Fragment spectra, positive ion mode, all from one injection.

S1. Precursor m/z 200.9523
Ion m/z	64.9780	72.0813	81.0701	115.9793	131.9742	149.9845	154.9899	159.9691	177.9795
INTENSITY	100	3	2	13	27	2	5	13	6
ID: Likely inorganic or metal-containing ion. (p = 0.80). RT = 11.2 min

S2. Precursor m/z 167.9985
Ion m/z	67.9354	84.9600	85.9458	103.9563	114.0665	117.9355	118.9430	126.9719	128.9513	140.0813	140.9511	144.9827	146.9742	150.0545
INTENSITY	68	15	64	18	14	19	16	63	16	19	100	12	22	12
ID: Likely inorganic or metal-containing ion. (p = 0.80). RT = 11.2 min

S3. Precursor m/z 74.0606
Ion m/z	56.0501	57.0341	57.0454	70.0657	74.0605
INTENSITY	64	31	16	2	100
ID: Tentative composition C3H8NO+. (p = 0.89). RT = 11.3 min.
Possible structures for C3H7NO [M+H]+ (probability): 2-aminoprop-2-en-1-ol, C=C(N)CO (0.15) | N-Methylacetamide, CNC(C)=O (0.11) | Propanamide, CCC(N)=O (0.09) | 3-aminoprop-2-en-1-ol, NC=CCO (0.08) | Aminoacetone, CC(=O)CN (0.07) | not listed (0.50)
Peaks: 56.0501 C3H6N+ loss of H2O | 57.0341 C3H5O+ loss of NH3 | 74.0605 precursor

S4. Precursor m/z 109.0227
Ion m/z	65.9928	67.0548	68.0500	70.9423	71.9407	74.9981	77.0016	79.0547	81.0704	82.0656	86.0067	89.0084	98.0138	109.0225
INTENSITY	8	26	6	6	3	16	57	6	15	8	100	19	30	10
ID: Unknown. RT = 11.4 min

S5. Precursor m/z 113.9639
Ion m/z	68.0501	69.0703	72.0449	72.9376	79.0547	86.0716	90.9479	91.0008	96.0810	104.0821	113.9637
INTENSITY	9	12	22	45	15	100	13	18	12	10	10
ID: Reads as iron adduct ion (FeC2H4NO+). (p = 0.97). RT = 11.4 min

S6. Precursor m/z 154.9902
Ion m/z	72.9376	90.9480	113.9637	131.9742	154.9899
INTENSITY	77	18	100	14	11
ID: Likely inorganic or metal-containing ion. (p = 0.80). RT = 11.5 min

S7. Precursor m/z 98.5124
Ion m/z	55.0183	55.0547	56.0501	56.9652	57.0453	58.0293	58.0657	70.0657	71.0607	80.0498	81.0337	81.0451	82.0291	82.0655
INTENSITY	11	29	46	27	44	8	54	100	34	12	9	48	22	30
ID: No confident match or formula. RT = 11.5 min

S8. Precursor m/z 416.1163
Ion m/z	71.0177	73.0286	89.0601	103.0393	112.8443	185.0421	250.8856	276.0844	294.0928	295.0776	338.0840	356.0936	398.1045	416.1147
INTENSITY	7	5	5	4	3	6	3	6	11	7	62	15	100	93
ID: C15H23NNaO11+; most likely C15H23NO11 as [M+Na]+. No structure assigned. RT = 11.5 min

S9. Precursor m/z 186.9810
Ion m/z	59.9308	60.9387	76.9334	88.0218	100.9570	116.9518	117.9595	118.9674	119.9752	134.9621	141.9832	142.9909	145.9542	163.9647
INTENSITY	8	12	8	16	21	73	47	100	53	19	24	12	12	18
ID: Likely inorganic or metal-containing ion. (p = 0.80). RT = 11.5 min

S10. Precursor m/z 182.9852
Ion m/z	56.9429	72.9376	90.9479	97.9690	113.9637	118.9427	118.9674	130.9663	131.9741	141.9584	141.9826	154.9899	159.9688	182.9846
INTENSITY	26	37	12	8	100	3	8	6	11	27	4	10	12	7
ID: Likely inorganic or metal-containing ion. (p = 0.80). RT = 11.5 min

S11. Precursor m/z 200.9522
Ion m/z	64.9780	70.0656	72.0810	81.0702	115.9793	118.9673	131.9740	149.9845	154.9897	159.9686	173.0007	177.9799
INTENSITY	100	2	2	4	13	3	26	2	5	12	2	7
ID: Likely inorganic or metal-containing ion. (p = 0.80). RT = 11.6 min

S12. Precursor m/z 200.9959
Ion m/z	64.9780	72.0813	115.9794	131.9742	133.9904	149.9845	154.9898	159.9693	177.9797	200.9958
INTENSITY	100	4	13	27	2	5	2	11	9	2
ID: Likely inorganic or metal-containing ion. (p = 0.80). RT = 11.6 min

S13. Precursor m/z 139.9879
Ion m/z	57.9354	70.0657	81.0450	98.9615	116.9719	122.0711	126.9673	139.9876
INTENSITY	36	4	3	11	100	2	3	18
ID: Likely inorganic or metal-containing ion. (p = 0.80). RT = 11.6 min

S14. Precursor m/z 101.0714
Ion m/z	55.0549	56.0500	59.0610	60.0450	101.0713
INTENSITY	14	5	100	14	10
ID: C4H9N2O+; most likely C4H8N2O as [M+H]+. No structure assigned. Class: Carboxylic acids and derivatives. (p = 0.81). RT = 11.8 min.
Possible structures for C4H8N2O [M+H]+ (probability): N-(1-aminoethylidene)acetamide, CC(=O)N=C(C)N (0.10) | N-(methyliminomethyl)acetamide, CN=CNC(C)=O (0.05) | not listed (0.85)
Peaks: 56.0500 C3H6N+ loss of CH3NO | 59.0610 C2H7N2+ loss of C2H2O | 60.0450 C2H6NO+ loss of C2H3N | 101.0713 precursor

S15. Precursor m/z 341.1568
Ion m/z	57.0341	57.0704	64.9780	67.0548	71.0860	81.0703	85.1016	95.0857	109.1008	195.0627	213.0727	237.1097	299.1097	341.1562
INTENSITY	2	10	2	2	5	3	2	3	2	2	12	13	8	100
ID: Neutral losses: C3H6 to 299.1097. By mass alone: 109.1008 C8H13+, 95.0857 C7H11+, 85.1016 C6H13+, 81.0703 C6H9+, 71.0860 C5H11+, 67.0548 C5H7+. RT = 11.8 min

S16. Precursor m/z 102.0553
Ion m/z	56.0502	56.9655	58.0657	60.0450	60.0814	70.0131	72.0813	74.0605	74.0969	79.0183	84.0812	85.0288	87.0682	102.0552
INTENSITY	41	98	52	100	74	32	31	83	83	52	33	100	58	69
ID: Ion formula C4H8NO2+; adduct and structure open. RT = 11.9 min

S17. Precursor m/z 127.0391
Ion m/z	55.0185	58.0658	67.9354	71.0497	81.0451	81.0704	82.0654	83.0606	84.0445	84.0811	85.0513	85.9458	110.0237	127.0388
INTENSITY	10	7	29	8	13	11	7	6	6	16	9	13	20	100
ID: By mass alone: 81.0451 C4H5N2+, 71.0497 C4H7O+. RT = 12.0 min

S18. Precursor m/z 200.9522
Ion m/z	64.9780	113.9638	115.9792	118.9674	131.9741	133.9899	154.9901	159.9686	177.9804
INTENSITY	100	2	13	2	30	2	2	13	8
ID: Likely inorganic or metal-containing ion. (p = 0.80). RT = 12.0 min

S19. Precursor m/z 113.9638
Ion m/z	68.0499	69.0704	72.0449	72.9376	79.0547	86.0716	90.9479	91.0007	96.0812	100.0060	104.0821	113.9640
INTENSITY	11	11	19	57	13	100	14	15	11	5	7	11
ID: Reads as iron adduct ion (FeC2H4NO+). (p = 0.97). RT = 12.1 min

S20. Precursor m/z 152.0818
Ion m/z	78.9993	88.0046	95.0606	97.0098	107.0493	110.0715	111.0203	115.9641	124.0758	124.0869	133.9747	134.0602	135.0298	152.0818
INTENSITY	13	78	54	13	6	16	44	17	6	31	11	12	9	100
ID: Tentative composition C7H10N3O+. RT = 12.2 min

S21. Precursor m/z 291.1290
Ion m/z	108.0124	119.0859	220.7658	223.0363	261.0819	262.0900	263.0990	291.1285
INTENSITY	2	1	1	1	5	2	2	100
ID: Tentative composition C20H20P+. (p = 0.66). RT = 12.2 min.
Peaks: 108.0124 C6H5P+• | 261.0819 C18H14P+ loss of C2H6 | 262.0900 C18H15P+• | 263.0990 C18H16P+ loss of C2H4 | 291.1285 precursor

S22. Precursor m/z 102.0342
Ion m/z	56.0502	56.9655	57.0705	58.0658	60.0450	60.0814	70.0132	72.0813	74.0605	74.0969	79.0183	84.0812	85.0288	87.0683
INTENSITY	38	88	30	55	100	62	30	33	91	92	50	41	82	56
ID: Unknown. RT = 12.2 min

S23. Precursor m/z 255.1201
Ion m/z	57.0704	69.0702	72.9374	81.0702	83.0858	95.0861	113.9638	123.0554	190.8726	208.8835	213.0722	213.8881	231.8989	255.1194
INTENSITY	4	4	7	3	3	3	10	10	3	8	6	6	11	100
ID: By mass alone: 123.0554 C6H7N2O+, 95.0861 C7H11+, 83.0858 C6H11+, 81.0702 C6H9+, 69.0702 C5H9+, 57.0704 C4H9+. RT = 12.2 min

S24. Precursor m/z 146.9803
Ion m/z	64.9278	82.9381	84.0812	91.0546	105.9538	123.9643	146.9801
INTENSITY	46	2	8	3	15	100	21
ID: Likely inorganic or metal-containing ion. (p = 0.80). RT = 12.2 min

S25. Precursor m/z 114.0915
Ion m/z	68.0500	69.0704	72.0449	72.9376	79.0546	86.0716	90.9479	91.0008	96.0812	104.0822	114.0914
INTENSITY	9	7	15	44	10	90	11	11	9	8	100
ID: Ion formula C6H12NO+; adduct and structure open. RT = 12.2 min

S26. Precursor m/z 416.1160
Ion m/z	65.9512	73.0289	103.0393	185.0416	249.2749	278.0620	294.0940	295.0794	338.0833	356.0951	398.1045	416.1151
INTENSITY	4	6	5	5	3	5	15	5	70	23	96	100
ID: C15H23NNaO11+; most likely C15H23NO11 as [M+Na]+. No structure assigned. RT = 12.3 min

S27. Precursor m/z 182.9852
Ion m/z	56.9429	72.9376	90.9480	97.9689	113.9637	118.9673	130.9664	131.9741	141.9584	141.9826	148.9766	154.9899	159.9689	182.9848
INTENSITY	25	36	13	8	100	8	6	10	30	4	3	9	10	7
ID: Likely inorganic or metal-containing ion. (p = 0.80). RT = 12.3 min

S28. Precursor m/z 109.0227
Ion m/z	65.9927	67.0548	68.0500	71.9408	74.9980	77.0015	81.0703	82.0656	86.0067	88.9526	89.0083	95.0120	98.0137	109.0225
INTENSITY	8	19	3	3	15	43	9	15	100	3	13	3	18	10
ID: No annotation. RT = 12.6 min

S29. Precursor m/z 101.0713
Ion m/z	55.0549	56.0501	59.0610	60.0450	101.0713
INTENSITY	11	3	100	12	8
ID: C4H9N2O+; most likely C4H8N2O as [M+H]+. No structure assigned. (p = 0.89). RT = 12.6 min.
Peaks: 59.0610 C2H7N2+ loss of C2H2O | 60.0450 C2H6NO+ loss of C2H3N | 101.0713 precursor

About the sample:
Mass spectrometer: Q Exactive Plus
Sample: run type: blank; method: C8 reverse phase, positive mode ddMS2, Q Exactive Plus
Data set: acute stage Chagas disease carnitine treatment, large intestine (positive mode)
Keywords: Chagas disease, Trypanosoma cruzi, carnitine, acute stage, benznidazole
